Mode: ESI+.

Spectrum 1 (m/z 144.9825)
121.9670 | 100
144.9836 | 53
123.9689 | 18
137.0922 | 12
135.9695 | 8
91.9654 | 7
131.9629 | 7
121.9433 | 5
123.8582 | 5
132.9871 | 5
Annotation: Reads as inorganic or metal-containing ion. tR 8.7 min.

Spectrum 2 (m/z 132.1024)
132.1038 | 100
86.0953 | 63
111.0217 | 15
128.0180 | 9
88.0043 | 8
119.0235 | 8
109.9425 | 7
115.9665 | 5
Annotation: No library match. Candidate ion formulas, none certain: C6H14NO2+ (score 0.31, explains 31%). Small ions: 86.0953 C5H12N+. Commonly read as 86.0953 (leucine or isoleucine immonium), though other structures fit. tR 8.2 min.

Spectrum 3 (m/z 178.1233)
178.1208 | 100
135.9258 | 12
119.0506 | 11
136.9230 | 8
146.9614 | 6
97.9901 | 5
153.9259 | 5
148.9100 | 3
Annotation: Composition C11H16NO+; not identified further. A better scan would help confirm this. tR 8.3 min.

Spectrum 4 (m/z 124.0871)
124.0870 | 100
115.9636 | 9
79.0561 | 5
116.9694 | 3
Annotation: Best ion formula, uncertain: C6H10N3+. tR 8.8 min.

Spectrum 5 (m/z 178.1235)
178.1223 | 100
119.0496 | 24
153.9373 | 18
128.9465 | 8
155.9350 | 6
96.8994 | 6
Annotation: Best ion formula, uncertain: C11H16NO+. A better scan would help confirm this. tR 9.4 min.

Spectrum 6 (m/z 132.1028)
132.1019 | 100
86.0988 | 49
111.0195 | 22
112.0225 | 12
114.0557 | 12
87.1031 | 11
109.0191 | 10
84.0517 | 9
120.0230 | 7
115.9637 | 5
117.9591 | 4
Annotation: Composition C6H14NO2+; not identified further. A better scan would help confirm this. tR 8.7 min.

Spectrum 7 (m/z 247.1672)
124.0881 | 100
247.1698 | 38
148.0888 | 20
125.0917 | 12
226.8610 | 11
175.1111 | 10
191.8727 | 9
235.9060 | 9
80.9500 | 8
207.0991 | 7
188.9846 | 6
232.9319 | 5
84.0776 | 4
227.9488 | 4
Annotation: Best ion formula, uncertain: C16H23O2+. tR 8.9 min.

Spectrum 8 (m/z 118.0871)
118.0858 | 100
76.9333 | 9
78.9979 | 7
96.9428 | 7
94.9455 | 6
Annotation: Best ion formula, uncertain: C5H12NO2+. A better scan would help confirm this. tR 7.9 min.

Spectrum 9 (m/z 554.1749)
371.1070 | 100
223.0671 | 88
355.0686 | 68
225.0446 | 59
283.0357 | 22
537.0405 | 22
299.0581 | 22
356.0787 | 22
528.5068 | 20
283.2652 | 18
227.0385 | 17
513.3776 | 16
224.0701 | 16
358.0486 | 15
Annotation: Reads as siloxane background ion. A better scan would help confirm this. tR 8.0 min.

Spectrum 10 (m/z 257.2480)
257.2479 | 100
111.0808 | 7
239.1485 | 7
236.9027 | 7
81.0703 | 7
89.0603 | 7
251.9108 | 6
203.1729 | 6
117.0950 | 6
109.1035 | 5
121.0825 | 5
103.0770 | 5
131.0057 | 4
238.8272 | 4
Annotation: Peaks explained: 111.0808 C7H11O+, 81.0703 C6H9+. Best ion formula, uncertain: C16H33O2+. tR 7.8 min.

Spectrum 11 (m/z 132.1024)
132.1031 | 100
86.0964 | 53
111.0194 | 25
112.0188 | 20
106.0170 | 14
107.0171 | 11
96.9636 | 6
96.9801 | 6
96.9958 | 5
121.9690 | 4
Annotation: [M+H]+ of C6H13NO2; a weak lead is Leucine, CC(C)CC(N)C(=O)O or something close to it. tR 9.3 min.

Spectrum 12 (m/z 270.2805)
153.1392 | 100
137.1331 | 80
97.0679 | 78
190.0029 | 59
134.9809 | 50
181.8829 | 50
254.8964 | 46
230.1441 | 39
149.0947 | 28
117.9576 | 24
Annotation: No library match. No confident formula. tR 8.8 min.

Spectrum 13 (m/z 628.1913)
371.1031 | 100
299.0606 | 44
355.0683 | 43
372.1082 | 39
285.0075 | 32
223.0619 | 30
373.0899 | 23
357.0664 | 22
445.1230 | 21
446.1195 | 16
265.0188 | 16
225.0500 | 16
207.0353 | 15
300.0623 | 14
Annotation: Reads as siloxane background ion. tR 9.3 min.

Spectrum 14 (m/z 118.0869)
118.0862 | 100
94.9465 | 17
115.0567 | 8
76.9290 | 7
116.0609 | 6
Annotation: Best ion formula, uncertain: C5H12NO2+. A better scan would help confirm this. tR 8.3 min.

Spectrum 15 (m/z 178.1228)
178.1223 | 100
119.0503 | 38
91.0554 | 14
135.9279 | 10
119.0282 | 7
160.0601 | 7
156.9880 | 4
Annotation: Best ion formula, uncertain: C11H16NO+. A better scan would help confirm this. tR 8.8 min.

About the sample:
Sample origin: Mus musculus
Acquired on: maXis
Study: CalTech murine model autism study
